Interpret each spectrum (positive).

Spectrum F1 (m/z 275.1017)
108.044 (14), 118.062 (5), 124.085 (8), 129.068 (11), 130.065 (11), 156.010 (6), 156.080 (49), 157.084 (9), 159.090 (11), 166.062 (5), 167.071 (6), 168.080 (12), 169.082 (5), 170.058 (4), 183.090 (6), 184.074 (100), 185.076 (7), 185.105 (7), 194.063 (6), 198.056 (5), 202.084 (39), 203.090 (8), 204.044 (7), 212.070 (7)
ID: Small ions: 130.065 C9H8N+. Formula candidates: C14H15N2O4+ 0.70. The first would be C14H14N2O4 as [M+H]+. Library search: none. Observed at 3.1 min.

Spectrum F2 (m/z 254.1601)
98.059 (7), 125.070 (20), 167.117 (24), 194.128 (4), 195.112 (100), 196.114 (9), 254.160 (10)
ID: [M+H]+ of C11H19N5O2; a weak lead is Verpacamide A, NC(N)=NCCCC1NC(=O)C2CCCN2C1=O or something close to it. Class: Carboxylic acids and derivatives. Observed at 0.4 min.
Ranked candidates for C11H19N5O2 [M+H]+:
Verpacamide A, NC(N)=NCCCC1NC(=O)C2CCCN2C1=O, p=0.68
not listed, p=0.32

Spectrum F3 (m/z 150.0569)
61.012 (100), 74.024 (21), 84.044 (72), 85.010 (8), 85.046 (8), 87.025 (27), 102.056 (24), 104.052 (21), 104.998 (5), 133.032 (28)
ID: Ion formula C5H12NO2S+; adduct and structure open. Class: Carboxylic acids and derivatives. This scan alone may not settle the call. Observed at 0.3 min.

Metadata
Source given for the study: food metagenome
MS platform: maXis
Sample metadata: extract: ethanol-water (19:1); material: Parmiggiano Reggiano DOP 30 months; method: C18 reverse phase UHPLC, maXis Impact HD, ESI positive, LC-MS/MS
Project: GFOP - Food - Italy - Italy plate1
MassIVE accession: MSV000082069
